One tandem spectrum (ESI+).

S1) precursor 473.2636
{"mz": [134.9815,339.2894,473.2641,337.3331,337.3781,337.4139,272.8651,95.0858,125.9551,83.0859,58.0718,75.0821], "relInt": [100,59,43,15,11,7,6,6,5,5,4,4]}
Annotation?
[M+Na]+ of C22H43O7P; a weak lead is CCCCCCCCC=CCCCCCCCC(=O)OCC(O)COP(=O)(O)OC or something close to it. Retention 6.7 min.
Peak formulas, by exact mass: 83.0859: C6H11+; 95.0858: C7H11+; 134.9815: CH5NaO4P+; 339.2894: C21H39O3+ loss of CH4NaO4P; 473.2641: precursor
Chance of each structure for C22H43O7P [M+Na]+: CCCCCCCCC=CCCCCCCCC(=O)OCC(O)COP(=O)(O)OC: 0.39; CCCCCCCCC=CCCCCCCCC(=O)OC(CO)COP(=O)(O)OC: 0.29; not listed: 0.32

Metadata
Species: Saxifraga stolonifera
Mass spectrometer: Orbitrap Fusion
Run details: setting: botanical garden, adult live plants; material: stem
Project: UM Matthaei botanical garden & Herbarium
